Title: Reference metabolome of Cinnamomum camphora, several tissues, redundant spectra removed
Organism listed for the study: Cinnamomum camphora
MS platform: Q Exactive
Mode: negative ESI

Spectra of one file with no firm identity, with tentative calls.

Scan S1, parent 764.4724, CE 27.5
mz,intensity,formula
59.013,169,
61.987,55,
78.958,241,
83.049,83,
163.112,86,C11H15O-
165.128,43,C11H17O-
168.043,67,C4H11NO4P-
209.118,947,C12H17O3-
210.121,66,
224.068,55,
227.128,137,C12H19O4-
241.144,144,C13H21O4-
255.233,790,C16H31O2-
256.236,66,
480.309,59,C23H47NO7P-
690.435,999,C35H65NO10P- (loss of C3H6O2)
691.439,213,
704.453,86,C36H67NO10P- (loss of C2H4O2)
Call: Tentatively the lipid PC 28:2;O2 (C36H68NO10P, [M+CH3COO]-). Confidence 0.51.

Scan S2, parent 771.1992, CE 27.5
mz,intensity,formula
151.003,78,
178.998,40,
199.040,34,
227.035,34,
243.029,40,
255.029,60,
271.025,585,
272.028,54,
289.071,22,
299.020,999,
300.027,355,
301.035,408,C15H9O7-
302.037,23,
462.080,125,C21H18O12-•
463.086,72,
609.146,344,C27H29O16-
610.149,48,
771.198,496,C33H39O21- (precursor)
Call: [M-H]- of C33H40O21; a weak lead is Quercetin 3-galactoside-7-neohesperidoside, CC1OC(OC2C(Oc3cc(O)c4c(=O)c(OC5OC(CO)C(O)C(O)C5O)c(-c5ccc(O)c(O)c5)oc4c3)OC(CO)C(O)C2O)C(O)C(O)C1O or something close to it. Confidence 0.53.
Ranked candidates for C33H40O21 [M-H]-: CC1OC(Oc2c(-c3ccc(O)c(O)c3)oc3cc(OC4OC(CO)C(O)C(O)C4O)cc(O)c3c2=O)C(OC2OC(CO)C(O)C(O)C2O)C(O)C1O, p=20%; CC1OC(OC2C(Oc3c(-c4ccc(O)c(O)c4)oc4cc(OC5OC(CO)C(O)C(O)C5O)cc(O)c4c3=O)OC(CO)C(O)C2O)C(O)C(O)C1O, p=15%; Quercetin 3-galactoside-7-neohesperidoside, CC1OC(OC2C(Oc3cc(O)c4c(=O)c(OC5OC(CO)C(O)C(O)C5O)c(-c5ccc(O)c(O)c5)oc4c3)OC(CO)C(O)C2O)C(O)C(O)C1O, p=13%; quercetin 3-rutinoside-7-galactoside, CC1OC(OCC2OC(Oc3c(-c4ccc(O)c(O)c4)oc4cc(OC5OC(CO)C(O)C(O)C5O)cc(O)c4c3=O)C(O)C(O)C2O)C(O)C(O)C1O, p=12%; something else, p=40%

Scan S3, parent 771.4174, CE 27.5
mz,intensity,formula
59.013,192,
71.013,435,
97.028,119,
101.023,137,
109.065,117,
163.112,157,C11H15O-
171.102,968,C9H15O3-
197.118,144,C11H17O3-
201.113,428,C10H17O4-
207.102,362,C12H15O3-
209.118,561,C12H17O3-
225.113,679,C12H17O4-
227.129,113,C12H19O4-
235.081,112,
253.093,337,C9H17O8-
291.197,575,C18H27O3-
309.207,999,C18H29O4-
310.211,108,
Call: Best ion formula, uncertain: C39H63O15-. Confidence 0.59.

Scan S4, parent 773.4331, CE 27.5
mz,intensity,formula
59.013,45,
61.987,159,
71.013,54,
83.049,59,
85.028,69,
89.023,40,
101.023,42,
171.102,175,C9H15O3-
209.118,999,C12H17O3-
210.121,55,
211.133,81,C12H19O3-
227.128,131,C12H19O4-
229.144,58,C12H21O4-
235.082,72,C9H15O7-
253.093,170,C9H17O8-
309.207,68,C18H29O4-
327.218,641,C18H31O5-
328.221,52,
Call: Best ion formula, uncertain: C39H65O15-. Confidence 0.59.

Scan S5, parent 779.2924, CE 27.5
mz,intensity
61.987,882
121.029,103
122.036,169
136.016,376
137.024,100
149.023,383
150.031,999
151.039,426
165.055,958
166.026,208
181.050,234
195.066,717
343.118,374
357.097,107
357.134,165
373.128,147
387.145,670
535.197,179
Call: Fragments with one fitting formula: 166.026 C6H4N3O3-, 150.031 C6H4N3O2-, 137.024 C7H5O3-, 122.036 C5H4N3O-.

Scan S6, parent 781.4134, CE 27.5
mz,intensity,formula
78.958,549,
79.956,78,
80.964,207,
83.049,63,
94.979,47,
96.968,117,
152.995,129,C3H6O5P-
163.112,44,C11H15O-
164.986,39,
209.118,474,C12H17O3-
223.001,34,C6H8O7P-
225.007,88,
227.128,37,C12H19O4-
241.011,272,C6H10O8P-
255.233,306,C16H31O2-
256.235,28,
763.404,33,C37H64O14P- (loss of H2O)
781.412,999,C37H66O15P- (precursor)
Call: Best ion formula, uncertain: C37H66O15P-. Confidence 0.80.

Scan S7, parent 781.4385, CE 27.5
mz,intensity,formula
59.013,165,
71.013,66,
80.964,163,
97.028,62,
99.008,85,
163.112,82,C11H15O-
181.123,175,C11H17O2-
207.102,470,C12H15O3-
225.008,42,
225.113,999,C12H17O4-
226.116,60,
243.124,100,C12H19O5-
277.217,797,C18H29O2-
278.220,68,
461.203,388,C21H33O11-
462.207,45,
721.415,263,C39H61O12- (loss of C2H4O2)
722.418,56,
Call: Best ion formula, uncertain: C41H65O14-. Confidence 0.58.

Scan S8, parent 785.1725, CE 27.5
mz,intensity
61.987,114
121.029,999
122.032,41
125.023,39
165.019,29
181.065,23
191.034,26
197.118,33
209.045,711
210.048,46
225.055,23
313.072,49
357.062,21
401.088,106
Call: Best ion formula, uncertain: C40H33O17-.

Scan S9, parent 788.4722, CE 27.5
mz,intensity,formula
59.013,117,
61.987,77,
71.013,22,
78.958,163,
79.956,26,
80.964,135,
94.980,31,
164.985,26,
168.042,45,
209.118,209,C12H17O3-
225.007,32,
227.129,35,
241.145,27,
279.233,999,C18H31O2-
280.237,88,
714.435,486,C37H65NO10P- (loss of C3H6O2)
715.438,144,
728.452,50,C38H67NO10P- (loss of C2H4O2)
Call: Tentatively the lipid PC 30:4;O2 (C38H68NO10P, [M+CH3COO]-). Confidence 0.52.

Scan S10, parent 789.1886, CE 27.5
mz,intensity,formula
75.007,65,
119.049,94,
151.003,74,
161.045,24,
163.039,146,C9H7O3-
178.998,36,
179.055,174,C6H11O6-
243.030,63,C13H7O5-
255.030,151,
271.025,320,
272.029,33,
300.027,671,C15H8O7-•
301.035,287,C15H9O7-
302.040,21,
325.093,127,C15H17O8-
463.088,999,C21H19O12-
464.091,124,
Call: Likely formula C36H38O20 ([M-H]-, ion C36H37O20-). Confidence 0.79.

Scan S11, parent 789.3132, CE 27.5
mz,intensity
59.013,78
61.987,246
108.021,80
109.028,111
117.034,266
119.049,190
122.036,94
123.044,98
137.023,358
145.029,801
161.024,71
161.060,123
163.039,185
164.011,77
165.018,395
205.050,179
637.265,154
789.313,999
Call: Fragments with one fitting formula: 122.036 C5H4N3O-, 108.021 C4H2N3O-.

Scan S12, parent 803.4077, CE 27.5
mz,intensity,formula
59.013,99,
61.987,56,
71.013,89,
85.028,23,
87.008,27,
89.023,86,
101.023,86,
113.023,44,
125.024,33,
179.055,26,
183.138,75,C11H19O2-
211.133,999,C12H19O3-
212.137,52,
379.125,33,
397.135,202,C15H25O12-
415.145,59,C15H27O13-
591.266,35,
609.278,39,
Call: Likely formula C39H64O17 ([M-H]-, ion C39H63O17-). Confidence 0.87.

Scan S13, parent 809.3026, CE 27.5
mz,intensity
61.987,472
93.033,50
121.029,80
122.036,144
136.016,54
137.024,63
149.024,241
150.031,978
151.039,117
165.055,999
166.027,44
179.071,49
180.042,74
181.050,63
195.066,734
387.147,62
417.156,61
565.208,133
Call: Fragments with one fitting formula: 150.031 C6H4N3O2-, 122.036 C5H4N3O-.

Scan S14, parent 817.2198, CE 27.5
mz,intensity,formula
59.013,32,
107.013,22,
151.003,99,
163.003,24,
178.998,48,
227.035,70,C13H7O4-
243.030,50,C13H7O5-
255.030,223,
256.035,22,
271.025,290,
272.029,27,
284.033,90,
285.040,31,
300.027,527,C15H8O7-•
301.035,407,C15H9O7-
302.039,30,
447.093,999,C21H19O11-
448.096,113,
Call: Likely formula C36H38O18 ([M+CH3COO]-, ion C38H41O20-). Confidence 0.74.

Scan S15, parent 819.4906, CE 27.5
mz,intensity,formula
59.013,45,
61.987,519,
71.013,47,
89.023,26,
101.023,36,
109.065,64,
113.023,27,
195.139,88,C12H19O2-
223.134,44,C13H19O3-
245.191,44,C17H25O-
253.093,173,C9H17O8-
275.201,46,C18H27O2-
289.181,999,C18H25O3-
290.184,72,
293.212,823,C18H29O3-
294.215,70,
307.191,44,C18H27O4-
525.271,36,
Call: Best ion formula, uncertain: C45H71O13-. Confidence 0.58.
